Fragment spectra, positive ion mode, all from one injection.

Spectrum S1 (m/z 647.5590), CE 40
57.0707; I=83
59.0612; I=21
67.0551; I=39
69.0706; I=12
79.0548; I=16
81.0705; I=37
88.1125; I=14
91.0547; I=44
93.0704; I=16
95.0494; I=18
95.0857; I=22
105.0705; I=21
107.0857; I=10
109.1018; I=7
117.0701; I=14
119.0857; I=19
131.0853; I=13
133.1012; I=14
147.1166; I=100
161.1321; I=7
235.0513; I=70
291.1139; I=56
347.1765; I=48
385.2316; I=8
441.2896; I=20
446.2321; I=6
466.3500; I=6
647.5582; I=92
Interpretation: Ion formula probably C39H76NaO5+. The spectrum may be mixed. Eluted at 14.5 min.

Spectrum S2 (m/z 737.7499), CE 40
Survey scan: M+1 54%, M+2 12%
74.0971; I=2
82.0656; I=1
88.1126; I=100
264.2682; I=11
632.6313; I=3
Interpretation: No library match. Ranked ion formulas (unconfirmed): C47H97N2O3+ (score 0.52, explains 91%). The first would be C47H96N2O3 as [M+H]+. Low-mass fragments fit 88.1126 C5H14N+. Eluted at 14.6 min.

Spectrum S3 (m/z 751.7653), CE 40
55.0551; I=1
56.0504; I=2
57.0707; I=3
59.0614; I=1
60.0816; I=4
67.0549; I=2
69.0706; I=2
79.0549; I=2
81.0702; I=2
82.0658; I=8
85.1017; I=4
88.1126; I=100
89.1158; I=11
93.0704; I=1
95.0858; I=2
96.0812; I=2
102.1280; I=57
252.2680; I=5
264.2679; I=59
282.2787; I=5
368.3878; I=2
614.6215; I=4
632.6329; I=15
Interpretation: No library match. Ranked ion formulas (unconfirmed): C48H99N2O3+ (score 0.24, explains 84%). Low-mass fragments fit 102.1280 C6H16N+, 88.1126 C5H14N+, 82.0658 C5H8N+. The spectrum may be mixed. Eluted at 14.6 min.

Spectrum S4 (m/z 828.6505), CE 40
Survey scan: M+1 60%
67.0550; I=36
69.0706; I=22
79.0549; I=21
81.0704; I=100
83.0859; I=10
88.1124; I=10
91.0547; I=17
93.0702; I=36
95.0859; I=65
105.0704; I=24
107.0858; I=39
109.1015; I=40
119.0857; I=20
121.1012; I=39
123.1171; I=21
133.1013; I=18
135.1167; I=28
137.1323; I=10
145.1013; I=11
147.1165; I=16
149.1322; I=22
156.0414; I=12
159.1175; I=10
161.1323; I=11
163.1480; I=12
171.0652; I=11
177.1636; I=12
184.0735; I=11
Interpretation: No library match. No formula scored well. Low-mass fragments fit 121.1012 C9H13+, 109.1015 C8H13+, 107.0858 C8H11+, 95.0859 C7H11+, 81.0704 C6H9+. Eluted at 14.7 min.

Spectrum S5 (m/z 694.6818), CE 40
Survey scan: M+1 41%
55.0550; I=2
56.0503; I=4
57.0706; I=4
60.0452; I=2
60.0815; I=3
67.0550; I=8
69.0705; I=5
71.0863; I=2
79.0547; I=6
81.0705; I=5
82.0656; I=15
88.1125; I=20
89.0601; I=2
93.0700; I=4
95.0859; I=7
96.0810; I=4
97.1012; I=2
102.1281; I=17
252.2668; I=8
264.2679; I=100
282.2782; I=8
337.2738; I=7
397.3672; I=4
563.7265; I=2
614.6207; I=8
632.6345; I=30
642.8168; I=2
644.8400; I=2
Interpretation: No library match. Ranked ion formulas (unconfirmed): C43H88N3O3+ (score 0.47, explains 95%). Low-mass fragments fit 102.1281 C6H16N+, 95.0859 C7H11+, 88.1125 C5H14N+, 82.0656 C5H8N+, 67.0550 C5H7+. Eluted at 14.7 min.

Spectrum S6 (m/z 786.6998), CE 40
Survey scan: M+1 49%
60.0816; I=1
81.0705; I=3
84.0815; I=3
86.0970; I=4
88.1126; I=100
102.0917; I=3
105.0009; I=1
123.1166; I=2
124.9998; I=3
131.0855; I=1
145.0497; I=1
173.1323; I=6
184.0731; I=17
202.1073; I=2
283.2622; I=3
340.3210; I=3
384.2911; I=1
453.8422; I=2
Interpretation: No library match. No formula scored well. Low-mass fragments fit 173.1323 C13H17+, 88.1126 C5H14N+. Eluted at 14.7 min.

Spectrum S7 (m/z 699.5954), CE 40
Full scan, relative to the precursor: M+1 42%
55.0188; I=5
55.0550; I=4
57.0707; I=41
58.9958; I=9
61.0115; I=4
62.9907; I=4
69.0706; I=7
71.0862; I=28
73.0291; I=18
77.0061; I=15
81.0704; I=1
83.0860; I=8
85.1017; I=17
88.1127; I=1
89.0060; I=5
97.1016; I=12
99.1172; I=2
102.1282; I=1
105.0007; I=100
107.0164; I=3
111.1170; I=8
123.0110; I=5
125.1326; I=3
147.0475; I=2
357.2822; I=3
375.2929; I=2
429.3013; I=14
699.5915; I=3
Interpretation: Peaks explained: 105.0007 C3H5O2S+, 85.1017 C6H13+, 77.0061 C2H5OS+, 73.0291 C3H5O2+, 71.0862 C5H11+, 57.0707 C4H9+. Likely formula C42H82O5S ([M+H]+, ion C42H83O5S+). Likely class: Carboxylic acids and derivatives. Estimated probability 0.88. Eluted at 14.7 min.
Candidates for C42H82O5S [M+H]+, with the chance of each: octadecyl 3-(3-octadecoxy-3-oxopropyl)sulfinylpropanoate, CCCCCCCCCCCCCCCCCCOC(=O)CCS(=O)CCC(=O)OCCCCCCCCCCCCCCCCCC (0.30); CC(C)CCCCCCCCCCCCCCCOC(=O)CC[S+]([O-])CCC(=O)OCCCCCCCCCCCCCCCC(C)C (in silico) (0.03); other (0.67)

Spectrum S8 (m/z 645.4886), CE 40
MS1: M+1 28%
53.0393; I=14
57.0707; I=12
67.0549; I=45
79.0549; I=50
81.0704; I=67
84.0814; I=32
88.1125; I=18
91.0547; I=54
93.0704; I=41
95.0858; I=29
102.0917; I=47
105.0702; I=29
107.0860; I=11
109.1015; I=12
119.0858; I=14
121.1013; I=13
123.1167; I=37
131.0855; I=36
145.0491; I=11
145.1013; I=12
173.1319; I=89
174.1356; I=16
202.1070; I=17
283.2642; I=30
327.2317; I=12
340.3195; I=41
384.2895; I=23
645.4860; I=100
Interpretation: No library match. No formula scored well. Low-mass fragments fit 93.0704 C7H9+, 91.0547 C7H7+, 81.0704 C6H9+, 79.0549 C6H7+, 67.0549 C5H7+. Possible markers: 91.0547 (benzyl or tropylium). Eluted at 14.7 min.

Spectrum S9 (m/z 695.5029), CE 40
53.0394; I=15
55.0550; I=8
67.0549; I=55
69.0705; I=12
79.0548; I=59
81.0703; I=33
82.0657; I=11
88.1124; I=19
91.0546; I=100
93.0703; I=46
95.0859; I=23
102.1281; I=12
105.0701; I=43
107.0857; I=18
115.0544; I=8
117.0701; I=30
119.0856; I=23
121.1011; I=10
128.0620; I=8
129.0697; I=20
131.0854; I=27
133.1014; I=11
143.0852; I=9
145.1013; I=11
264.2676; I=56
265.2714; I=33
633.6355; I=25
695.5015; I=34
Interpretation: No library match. No formula scored well. Low-mass fragments fit 105.0701 C8H9+, 93.0703 C7H9+, 91.0546 C7H7+, 79.0548 C6H7+, 67.0549 C5H7+. Possible markers: 91.0546 (benzyl or tropylium). The spectrum may be mixed. Eluted at 14.7 min.

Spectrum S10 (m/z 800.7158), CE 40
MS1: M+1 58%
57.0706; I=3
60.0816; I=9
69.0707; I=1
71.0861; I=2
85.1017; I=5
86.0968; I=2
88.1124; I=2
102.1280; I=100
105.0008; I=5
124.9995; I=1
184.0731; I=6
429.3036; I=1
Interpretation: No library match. No formula scored well. Low-mass fragments fit 102.1280 C6H16N+, 85.1017 C6H13+, 60.0816 C3H10N+. Eluted at 14.7 min.

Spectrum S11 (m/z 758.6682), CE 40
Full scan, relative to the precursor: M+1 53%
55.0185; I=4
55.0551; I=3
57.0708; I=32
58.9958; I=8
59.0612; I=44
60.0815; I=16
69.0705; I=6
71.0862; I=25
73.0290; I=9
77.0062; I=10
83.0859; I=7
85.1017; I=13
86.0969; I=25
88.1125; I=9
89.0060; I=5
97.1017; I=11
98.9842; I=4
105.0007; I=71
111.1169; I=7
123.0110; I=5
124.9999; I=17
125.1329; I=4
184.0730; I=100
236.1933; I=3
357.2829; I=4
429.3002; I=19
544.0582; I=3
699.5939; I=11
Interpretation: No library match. No formula scored well. Low-mass fragments fit 86.0969 C5H12N+, 71.0862 C5H11+, 60.0815 C3H10N+, 59.0612 C2H7N2+, 57.0708 C4H9+. Eluted at 14.7 min.

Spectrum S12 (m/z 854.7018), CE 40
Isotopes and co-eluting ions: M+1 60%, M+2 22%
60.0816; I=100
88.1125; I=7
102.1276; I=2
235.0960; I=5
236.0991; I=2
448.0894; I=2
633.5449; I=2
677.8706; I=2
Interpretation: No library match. No formula scored well. Low-mass fragments fit 88.1125 C5H14N+, 60.0816 C3H10N+. Eluted at 14.7 min.

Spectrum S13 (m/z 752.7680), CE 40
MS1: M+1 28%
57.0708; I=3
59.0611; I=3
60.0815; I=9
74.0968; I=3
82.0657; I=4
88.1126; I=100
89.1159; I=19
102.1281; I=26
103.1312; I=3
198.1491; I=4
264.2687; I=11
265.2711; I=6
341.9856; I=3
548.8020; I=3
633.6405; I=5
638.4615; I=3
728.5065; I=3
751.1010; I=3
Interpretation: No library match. Ranked ion formulas (unconfirmed): C52H98NO+ (score 0.28, explains 53%). Low-mass fragments fit 102.1281 C6H16N+, 88.1126 C5H14N+, 60.0815 C3H10N+. Eluted at 14.7 min.

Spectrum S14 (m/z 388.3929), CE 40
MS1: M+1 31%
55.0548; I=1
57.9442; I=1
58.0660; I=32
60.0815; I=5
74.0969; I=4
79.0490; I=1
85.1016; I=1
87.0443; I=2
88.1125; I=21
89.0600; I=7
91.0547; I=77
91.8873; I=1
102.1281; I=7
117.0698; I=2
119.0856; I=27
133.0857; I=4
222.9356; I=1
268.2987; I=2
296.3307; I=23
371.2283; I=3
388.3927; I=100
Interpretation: Likely N-Benzyldimethylstearyl ammonium, CCCCCCCCCCCCCCCCCC[N+](C)(C)Cc1ccccc1 or a close isomer (C27H50N, [M]+). Likely class: Benzene and substituted derivatives. Estimated probability 0.80. Eluted at 14.7 min.
Candidates for C27H50N [M]+, with the chance of each: N-Benzyldimethylstearyl ammonium, CCCCCCCCCCCCCCCCCC[N+](C)(C)Cc1ccccc1 (0.80); hexadecyl-dimethyl-(1-phenylpropan-2-yl)azanium, CCCCCCCCCCCCCCCC[N+](C)(C)C(C)Cc1ccccc1 (0.12); other (0.08)

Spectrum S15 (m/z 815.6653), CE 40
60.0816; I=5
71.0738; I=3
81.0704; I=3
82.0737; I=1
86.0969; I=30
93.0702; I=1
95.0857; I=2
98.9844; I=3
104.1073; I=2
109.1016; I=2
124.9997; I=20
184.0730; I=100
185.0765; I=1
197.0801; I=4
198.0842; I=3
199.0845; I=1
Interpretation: Tentatively the lipid PC O-38:3 (C46H88NO7P, [M+NH4]+). Estimated probability 0.55. The spectrum may be mixed. Eluted at 14.7 min.

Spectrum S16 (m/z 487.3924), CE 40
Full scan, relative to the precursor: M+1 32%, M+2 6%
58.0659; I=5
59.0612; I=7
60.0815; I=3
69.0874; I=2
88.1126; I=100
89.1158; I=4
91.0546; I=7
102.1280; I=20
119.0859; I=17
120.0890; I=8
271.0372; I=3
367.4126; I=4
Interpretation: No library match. Ranked ion formulas (unconfirmed): C27H55N2O3S+ (score 0.51, explains 81%). The first would be C27H54N2O3S as [M+H]+. If C27H55N2O3S+: assigned ions: 102.1280 C6H16N+, 88.1126 C5H14N+. Eluted at 14.7 min.

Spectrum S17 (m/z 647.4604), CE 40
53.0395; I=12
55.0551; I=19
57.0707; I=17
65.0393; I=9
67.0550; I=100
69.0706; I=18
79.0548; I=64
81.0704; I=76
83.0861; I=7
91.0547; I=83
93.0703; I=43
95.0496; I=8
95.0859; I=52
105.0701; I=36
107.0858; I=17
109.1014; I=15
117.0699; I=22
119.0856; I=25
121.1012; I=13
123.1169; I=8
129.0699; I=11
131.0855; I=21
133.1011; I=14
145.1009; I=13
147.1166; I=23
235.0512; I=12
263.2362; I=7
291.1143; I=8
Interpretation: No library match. Ranked ion formulas (unconfirmed): C35H68O8P+ (score 0.19, explains 100%); C37H63N2O7+ (score 0.09, explains 100%). Low-mass fragments fit 95.0859 C7H11+, 91.0547 C7H7+, 81.0704 C6H9+, 79.0548 C6H7+, 67.0550 C5H7+. Possible markers: 91.0547 (benzyl or tropylium). The spectrum may be mixed. Eluted at 14.7 min.

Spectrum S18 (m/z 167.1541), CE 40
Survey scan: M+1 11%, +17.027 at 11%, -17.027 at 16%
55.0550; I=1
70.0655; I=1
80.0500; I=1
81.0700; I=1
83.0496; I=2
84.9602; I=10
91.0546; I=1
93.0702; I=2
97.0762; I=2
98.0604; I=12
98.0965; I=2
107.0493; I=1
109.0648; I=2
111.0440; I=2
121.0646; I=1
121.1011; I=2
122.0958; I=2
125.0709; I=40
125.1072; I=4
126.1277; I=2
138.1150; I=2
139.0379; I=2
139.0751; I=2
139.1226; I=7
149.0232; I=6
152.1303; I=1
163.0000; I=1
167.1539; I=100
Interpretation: Ion formula probably C10H19N2+. Eluted at 14.8 min.

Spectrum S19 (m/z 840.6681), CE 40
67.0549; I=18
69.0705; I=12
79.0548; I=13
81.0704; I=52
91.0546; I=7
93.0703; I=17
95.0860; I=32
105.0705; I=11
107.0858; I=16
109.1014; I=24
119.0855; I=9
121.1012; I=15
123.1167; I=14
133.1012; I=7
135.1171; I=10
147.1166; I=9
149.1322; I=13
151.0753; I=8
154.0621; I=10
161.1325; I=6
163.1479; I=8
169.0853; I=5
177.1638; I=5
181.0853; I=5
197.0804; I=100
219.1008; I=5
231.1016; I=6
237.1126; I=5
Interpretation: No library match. No formula scored well. Low-mass fragments fit 109.1014 C8H13+, 95.0860 C7H11+, 93.0703 C7H9+, 81.0704 C6H9+, 67.0549 C5H7+. The spectrum may be mixed. Eluted at 14.8 min.

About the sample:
Organism: Mus musculus
Acquired on: Thermo Q Exactive Plus Orbitrap
Material: heart
Method: positive ion mode, reversed phase C18
Genotype: Fgf21 floxed control (wild type)
Time: 3 days post-surgery
Treatment: transverse aortic constriction
Run details: sample source: Heart
Project: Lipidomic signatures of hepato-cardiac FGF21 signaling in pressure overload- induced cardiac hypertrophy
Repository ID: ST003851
